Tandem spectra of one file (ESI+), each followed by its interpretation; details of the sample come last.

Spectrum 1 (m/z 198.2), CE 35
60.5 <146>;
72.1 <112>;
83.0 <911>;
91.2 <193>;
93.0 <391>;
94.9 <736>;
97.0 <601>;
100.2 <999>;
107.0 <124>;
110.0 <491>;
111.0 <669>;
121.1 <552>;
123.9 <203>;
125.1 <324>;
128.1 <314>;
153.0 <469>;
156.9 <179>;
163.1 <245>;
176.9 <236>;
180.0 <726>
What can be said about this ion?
Ion formula probably C12H24NO+. This spectrum alone may not be enough to confirm it. It comes off at 7.9 min.

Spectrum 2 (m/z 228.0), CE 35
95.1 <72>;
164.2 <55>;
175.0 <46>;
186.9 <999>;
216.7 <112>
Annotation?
Likely inorganic or metal-containing ion. This scan alone may not settle the call. Confidence 0.70. The spectrum may be mixed. It comes off at 7.9 min.

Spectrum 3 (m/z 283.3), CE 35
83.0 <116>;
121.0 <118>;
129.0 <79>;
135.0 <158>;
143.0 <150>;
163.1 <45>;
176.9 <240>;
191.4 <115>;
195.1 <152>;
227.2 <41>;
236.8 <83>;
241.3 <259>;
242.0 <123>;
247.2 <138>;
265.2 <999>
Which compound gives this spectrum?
Ion formula probably C18H35O2+. This spectrum alone may not be enough to confirm it. It comes off at 6.7 min.

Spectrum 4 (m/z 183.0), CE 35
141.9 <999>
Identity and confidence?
Likely inorganic or metal-containing ion. This scan alone may not settle the call. Confidence 0.78. It comes off at 6.3 min.

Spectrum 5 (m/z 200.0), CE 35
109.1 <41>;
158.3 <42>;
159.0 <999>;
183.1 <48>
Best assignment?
Likely inorganic or metal-containing ion. This scan alone may not settle the call. Confidence 0.78. It comes off at 6.9 min.

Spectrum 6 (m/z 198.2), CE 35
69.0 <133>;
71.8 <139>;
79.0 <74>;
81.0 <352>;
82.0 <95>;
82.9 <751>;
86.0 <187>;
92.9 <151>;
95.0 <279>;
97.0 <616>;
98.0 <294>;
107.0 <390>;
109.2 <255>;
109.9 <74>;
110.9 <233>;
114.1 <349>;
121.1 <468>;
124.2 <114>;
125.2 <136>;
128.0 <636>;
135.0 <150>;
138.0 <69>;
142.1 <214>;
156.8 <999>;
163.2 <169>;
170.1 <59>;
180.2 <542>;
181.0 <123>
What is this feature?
Ion formula probably C12H24NO+. This spectrum alone may not be enough to confirm it. It comes off at 7.0 min.

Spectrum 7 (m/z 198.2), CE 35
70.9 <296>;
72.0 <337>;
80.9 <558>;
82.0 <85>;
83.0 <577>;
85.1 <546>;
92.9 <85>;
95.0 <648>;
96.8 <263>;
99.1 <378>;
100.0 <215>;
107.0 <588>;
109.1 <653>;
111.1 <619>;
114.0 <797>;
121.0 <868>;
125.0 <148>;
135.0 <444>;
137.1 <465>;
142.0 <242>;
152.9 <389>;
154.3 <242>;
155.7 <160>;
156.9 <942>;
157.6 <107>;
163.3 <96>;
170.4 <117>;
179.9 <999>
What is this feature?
Ion formula probably C12H24NO+. This spectrum alone may not be enough to confirm it. It comes off at 5.3 min.

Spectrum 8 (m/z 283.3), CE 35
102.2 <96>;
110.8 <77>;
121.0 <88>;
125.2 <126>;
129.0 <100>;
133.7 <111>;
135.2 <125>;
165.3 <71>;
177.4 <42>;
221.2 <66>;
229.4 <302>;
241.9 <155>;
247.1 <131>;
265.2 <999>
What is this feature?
Ion formula probably C18H35O2+. This spectrum alone may not be enough to confirm it. It comes off at 6.3 min.

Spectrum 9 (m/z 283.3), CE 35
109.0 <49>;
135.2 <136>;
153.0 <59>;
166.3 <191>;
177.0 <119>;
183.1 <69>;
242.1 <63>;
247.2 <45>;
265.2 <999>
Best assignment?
Ion formula probably C18H35O2+. This spectrum alone may not be enough to confirm it. It comes off at 5.6 min.

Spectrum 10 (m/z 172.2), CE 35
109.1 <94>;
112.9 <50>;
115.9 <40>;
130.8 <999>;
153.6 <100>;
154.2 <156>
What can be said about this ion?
Ion formula probably C10H22NO+. This spectrum alone may not be enough to confirm it. It comes off at 6.0 min.

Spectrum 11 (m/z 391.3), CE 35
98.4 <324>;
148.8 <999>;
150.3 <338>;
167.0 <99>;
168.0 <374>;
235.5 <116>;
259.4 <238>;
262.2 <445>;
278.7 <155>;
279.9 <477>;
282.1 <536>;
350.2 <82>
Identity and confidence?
Ion formula probably C24H39O4+. This spectrum alone may not be enough to confirm it. It comes off at 5.6 min.

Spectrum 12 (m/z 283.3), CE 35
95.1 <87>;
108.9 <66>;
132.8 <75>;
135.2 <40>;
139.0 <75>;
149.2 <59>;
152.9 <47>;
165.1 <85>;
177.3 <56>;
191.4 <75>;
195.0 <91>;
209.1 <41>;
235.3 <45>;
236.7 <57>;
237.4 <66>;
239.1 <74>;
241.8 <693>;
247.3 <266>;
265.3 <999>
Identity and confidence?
Ion formula probably C18H35O2+. This spectrum alone may not be enough to confirm it. It comes off at 7.7 min.

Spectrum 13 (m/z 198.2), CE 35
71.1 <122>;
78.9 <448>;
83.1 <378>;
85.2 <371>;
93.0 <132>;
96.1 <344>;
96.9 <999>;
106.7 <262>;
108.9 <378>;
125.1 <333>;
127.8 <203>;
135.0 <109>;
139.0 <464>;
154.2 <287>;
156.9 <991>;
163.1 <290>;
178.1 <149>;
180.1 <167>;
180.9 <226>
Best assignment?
Ion formula probably C12H24NO+. This spectrum alone may not be enough to confirm it. It comes off at 6.1 min.

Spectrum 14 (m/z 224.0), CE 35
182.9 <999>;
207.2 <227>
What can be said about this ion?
Likely inorganic or metal-containing ion. This scan alone may not settle the call. Confidence 0.78. It comes off at 5.1 min.

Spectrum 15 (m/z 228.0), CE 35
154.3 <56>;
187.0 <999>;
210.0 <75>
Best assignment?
Likely inorganic or metal-containing ion. This scan alone may not settle the call. Confidence 0.71. The spectrum may be mixed. It comes off at 7.9 min.

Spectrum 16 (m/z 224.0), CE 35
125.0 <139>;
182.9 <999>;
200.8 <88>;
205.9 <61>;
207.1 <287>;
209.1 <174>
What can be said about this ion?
Likely inorganic or metal-containing ion. This scan alone may not settle the call. Confidence 0.77. The spectrum may be mixed. It comes off at 5.6 min.

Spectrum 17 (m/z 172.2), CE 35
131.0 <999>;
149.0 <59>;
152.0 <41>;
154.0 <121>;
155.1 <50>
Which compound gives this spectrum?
Ion formula probably C10H22NO+. This scan alone may not settle the call. It comes off at 6.8 min.

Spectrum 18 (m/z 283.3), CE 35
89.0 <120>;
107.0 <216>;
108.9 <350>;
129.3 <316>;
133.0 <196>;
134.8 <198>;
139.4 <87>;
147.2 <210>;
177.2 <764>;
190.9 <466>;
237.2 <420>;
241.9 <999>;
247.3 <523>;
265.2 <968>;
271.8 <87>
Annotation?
Ion formula probably C18H35O2+. This spectrum alone may not be enough to confirm it. It comes off at 5.4 min.

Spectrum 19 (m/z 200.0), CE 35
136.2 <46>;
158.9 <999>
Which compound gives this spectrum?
Likely inorganic or metal-containing ion. This scan alone may not settle the call. Confidence 0.78. The spectrum may be mixed. It comes off at 7.0 min.

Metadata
Acquired on: LTQ-FT (Thermo Fisher Scientific)
Run details: blank injection
Data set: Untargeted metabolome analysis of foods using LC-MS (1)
